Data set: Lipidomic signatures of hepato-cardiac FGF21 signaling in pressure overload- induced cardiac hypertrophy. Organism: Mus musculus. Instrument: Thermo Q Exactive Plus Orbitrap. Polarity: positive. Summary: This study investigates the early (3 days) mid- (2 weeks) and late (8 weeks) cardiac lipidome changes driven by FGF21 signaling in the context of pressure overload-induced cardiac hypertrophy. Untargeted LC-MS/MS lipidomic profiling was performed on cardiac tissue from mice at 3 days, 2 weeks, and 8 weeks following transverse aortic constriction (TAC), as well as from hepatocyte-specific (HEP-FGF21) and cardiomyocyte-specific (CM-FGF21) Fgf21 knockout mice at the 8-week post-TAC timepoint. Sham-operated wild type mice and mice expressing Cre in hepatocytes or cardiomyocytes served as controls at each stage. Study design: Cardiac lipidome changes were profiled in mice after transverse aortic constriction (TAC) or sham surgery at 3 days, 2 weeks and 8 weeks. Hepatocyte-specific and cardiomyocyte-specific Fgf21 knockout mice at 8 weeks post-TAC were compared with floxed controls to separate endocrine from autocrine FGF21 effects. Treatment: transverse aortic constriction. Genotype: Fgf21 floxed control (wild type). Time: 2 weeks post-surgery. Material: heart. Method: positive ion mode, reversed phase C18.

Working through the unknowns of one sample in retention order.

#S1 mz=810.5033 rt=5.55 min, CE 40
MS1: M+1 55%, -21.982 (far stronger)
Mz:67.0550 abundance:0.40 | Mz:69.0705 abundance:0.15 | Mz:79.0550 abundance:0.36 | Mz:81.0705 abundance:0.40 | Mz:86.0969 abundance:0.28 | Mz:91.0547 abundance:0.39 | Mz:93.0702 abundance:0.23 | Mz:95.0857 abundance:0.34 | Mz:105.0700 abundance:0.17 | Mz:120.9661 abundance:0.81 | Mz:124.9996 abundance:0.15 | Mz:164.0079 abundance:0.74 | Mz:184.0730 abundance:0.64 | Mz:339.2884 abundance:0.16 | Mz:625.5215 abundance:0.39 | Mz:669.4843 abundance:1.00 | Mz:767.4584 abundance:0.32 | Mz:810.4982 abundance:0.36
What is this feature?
Ion formula probably C45H74NNaO8P+. Class: Glycerophospholipids. Estimated probability 0.75.
Peak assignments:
  m/z 67.0550 C5H7+
  m/z 69.0705 C5H9+
  m/z 79.0550 C6H7+
  m/z 81.0705 C6H9+
  m/z 86.0969 C5H12N+
  m/z 91.0547 C7H7+
  m/z 93.0702 C7H9+
  m/z 95.0857 C7H11+
  m/z 105.0700 C8H9+
  m/z 164.0079 C2H8NNaO4P+
  m/z 339.2884 C19H40NaO3+
  m/z 810.4982 C45H74NNaO8P+ precursor

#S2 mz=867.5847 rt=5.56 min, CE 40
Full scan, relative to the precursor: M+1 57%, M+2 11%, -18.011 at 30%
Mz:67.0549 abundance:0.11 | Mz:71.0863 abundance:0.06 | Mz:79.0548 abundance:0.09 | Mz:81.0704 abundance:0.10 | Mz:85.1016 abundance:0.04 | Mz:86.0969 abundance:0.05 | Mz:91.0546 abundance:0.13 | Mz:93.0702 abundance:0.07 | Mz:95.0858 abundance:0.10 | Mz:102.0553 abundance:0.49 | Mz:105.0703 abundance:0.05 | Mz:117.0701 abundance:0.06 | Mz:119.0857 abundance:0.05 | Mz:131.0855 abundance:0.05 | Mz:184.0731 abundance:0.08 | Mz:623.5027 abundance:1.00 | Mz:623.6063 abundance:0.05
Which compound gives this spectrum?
Likely the lipid PS 41:6 (C47H80NO10P, [M+NH4]+). This scan alone may not settle the call. Estimated probability 0.70.
Peak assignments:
  m/z 67.0549 C5H7+
  m/z 71.0863 C5H11+
  m/z 79.0548 C6H7+
  m/z 81.0704 C6H9+
  m/z 86.0969 C5H12N+
  m/z 91.0546 C7H7+
  m/z 93.0702 C7H9+
  m/z 95.0858 C7H11+
  m/z 102.0553 C4H8NO2+
  m/z 105.0703 C8H9+
  m/z 117.0701 C9H9+
  m/z 119.0857 C9H11+
  m/z 131.0855 C10H11+
  m/z 184.0731 C5H15NO4P+

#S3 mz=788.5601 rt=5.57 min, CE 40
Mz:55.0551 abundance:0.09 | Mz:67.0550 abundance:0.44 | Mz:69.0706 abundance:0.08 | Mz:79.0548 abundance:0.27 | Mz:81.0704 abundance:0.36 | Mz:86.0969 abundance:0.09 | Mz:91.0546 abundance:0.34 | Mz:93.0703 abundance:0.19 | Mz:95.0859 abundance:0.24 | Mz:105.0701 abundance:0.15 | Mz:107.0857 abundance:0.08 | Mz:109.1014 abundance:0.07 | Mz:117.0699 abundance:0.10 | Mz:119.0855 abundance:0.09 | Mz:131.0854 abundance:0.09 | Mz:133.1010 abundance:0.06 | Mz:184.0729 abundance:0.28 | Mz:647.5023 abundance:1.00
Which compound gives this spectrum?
Ion formula probably C46H79NO7P+. Estimated probability 0.60. The spectrum may be mixed.
Peak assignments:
  m/z 55.0551 C4H7+
  m/z 67.0550 C5H7+
  m/z 69.0706 C5H9+
  m/z 79.0548 C6H7+
  m/z 81.0704 C6H9+
  m/z 86.0969 C5H12N+
  m/z 91.0546 C7H7+
  m/z 93.0703 C7H9+
  m/z 95.0859 C7H11+
  m/z 105.0701 C8H9+
  m/z 107.0857 C8H11+
  m/z 109.1014 C8H13+
  m/z 117.0699 C9H9+
  m/z 119.0855 C9H11+
  m/z 131.0854 C10H11+
  m/z 133.1010 C10H13+
  m/z 184.0729 C5H15NO4P+

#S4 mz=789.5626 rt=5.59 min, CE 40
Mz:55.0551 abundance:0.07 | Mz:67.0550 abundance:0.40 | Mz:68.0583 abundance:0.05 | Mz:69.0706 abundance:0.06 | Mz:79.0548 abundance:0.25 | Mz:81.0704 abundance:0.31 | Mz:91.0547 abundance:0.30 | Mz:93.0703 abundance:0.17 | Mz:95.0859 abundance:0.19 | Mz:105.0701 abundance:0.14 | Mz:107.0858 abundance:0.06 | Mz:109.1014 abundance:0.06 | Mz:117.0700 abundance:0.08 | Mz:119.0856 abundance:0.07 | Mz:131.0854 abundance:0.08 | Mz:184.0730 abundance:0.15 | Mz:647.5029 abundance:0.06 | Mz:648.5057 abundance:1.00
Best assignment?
Ion formula probably C43H82O10P+. This ion alone may not settle the call. Estimated probability 0.54. The spectrum may be mixed.
Peak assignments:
  m/z 55.0551 C4H7+
  m/z 67.0550 C5H7+
  m/z 69.0706 C5H9+
  m/z 79.0548 C6H7+
  m/z 81.0704 C6H9+
  m/z 91.0547 C7H7+
  m/z 93.0703 C7H9+
  m/z 95.0859 C7H11+
  m/z 105.0701 C8H9+
  m/z 107.0858 C8H11+
  m/z 109.1014 C8H13+
  m/z 117.0700 C9H9+
  m/z 119.0856 C9H11+
  m/z 131.0854 C10H11+
  m/z 184.0730 C9H12O4+•
  m/z 647.5029 C36H72O7P+

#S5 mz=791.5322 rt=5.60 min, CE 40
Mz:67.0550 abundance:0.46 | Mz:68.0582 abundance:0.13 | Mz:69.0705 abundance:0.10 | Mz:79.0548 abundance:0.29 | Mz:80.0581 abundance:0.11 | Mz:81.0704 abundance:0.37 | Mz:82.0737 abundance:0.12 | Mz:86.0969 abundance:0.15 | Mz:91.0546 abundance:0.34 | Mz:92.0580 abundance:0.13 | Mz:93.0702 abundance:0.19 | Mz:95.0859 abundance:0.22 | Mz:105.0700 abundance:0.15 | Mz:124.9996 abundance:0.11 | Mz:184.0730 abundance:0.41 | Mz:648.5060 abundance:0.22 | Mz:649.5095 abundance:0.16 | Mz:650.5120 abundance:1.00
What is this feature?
Low-mass fragments fit 105.0700 C8H9+, 95.0859 C7H11+, 93.0702 C7H9+, 91.0546 C7H7+, 86.0969 C5H12N+, 81.0704 C6H9+, 79.0548 C6H7+, 69.0705 C5H9+, 67.0550 C5H7+. Possible markers: 91.0546 (benzyl or tropylium). No confident formula. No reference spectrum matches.

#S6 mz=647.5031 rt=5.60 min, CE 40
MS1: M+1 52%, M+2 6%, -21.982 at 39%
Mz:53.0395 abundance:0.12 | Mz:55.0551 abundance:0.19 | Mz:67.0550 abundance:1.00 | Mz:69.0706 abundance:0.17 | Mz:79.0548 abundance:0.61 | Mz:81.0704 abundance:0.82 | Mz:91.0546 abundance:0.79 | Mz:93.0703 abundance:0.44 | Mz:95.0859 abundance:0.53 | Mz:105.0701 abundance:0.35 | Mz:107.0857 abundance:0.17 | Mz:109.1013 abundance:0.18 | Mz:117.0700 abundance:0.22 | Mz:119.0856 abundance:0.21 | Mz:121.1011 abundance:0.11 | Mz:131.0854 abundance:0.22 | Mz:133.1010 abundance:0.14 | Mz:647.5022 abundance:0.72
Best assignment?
C43H67O4+; most likely C43H68O5 as [M+H-H2O]+. No structure assigned. Estimated probability 0.88.
Peak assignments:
  m/z 53.0395 C4H5+
  m/z 55.0551 C4H7+
  m/z 67.0550 C5H7+
  m/z 69.0706 C5H9+
  m/z 79.0548 C6H7+
  m/z 81.0704 C6H9+
  m/z 91.0546 C7H7+
  m/z 93.0703 C7H9+
  m/z 95.0859 C7H11+
  m/z 105.0701 C8H9+
  m/z 107.0857 C8H11+
  m/z 109.1013 C8H13+
  m/z 117.0700 C9H9+
  m/z 119.0856 C9H11+
  m/z 121.1011 C9H13+
  m/z 131.0854 C10H11+
  m/z 133.1010 C10H13+
  m/z 647.5022 C43H67O4+ precursor

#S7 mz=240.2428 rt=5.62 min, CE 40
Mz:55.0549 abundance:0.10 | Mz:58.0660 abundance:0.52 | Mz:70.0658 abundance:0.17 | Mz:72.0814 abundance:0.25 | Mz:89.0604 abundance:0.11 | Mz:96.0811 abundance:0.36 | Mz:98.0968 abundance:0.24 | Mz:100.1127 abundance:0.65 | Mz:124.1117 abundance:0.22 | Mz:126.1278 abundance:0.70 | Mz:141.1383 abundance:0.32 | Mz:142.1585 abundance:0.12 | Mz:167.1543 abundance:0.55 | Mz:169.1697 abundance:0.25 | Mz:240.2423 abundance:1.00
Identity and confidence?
Candidate ion formulas, none certain: C14H30N3+ (score 0.78, explains 91%). Top candidate: [M+H]+ of C14H29N3. Assuming C14H30N3+: assigned ions: 169.1697 C10H21N2+, 167.1543 C10H19N2+, 141.1383 C8H17N2+, 126.1278 C8H16N+, 124.1117 C8H14N+, 100.1127 C6H14N+, 98.0968 C6H12N+, 96.0811 C6H10N+, 72.0814 C4H10N+, 70.0658 C4H8N+, 58.0660 C3H8N+, 55.0549 C4H7+. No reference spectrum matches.

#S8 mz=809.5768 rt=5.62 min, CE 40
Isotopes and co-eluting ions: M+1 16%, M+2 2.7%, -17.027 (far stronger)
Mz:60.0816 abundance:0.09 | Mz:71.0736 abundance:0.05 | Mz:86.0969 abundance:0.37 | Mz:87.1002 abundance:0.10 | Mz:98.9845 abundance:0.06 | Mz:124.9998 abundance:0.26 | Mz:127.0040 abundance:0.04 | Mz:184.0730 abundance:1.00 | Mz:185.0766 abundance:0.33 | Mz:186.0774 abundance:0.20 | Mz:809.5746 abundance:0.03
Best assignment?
Ion formula probably C45H82N2O8P+.
Peak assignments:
  m/z 60.0816 C3H10N+
  m/z 86.0969 C5H12N+
  m/z 98.9845 H4O4P+
  m/z 124.9998 C2H6O4P+
  m/z 184.0730 C5H15NO4P+
  m/z 809.5746 C45H82N2O8P+ precursor
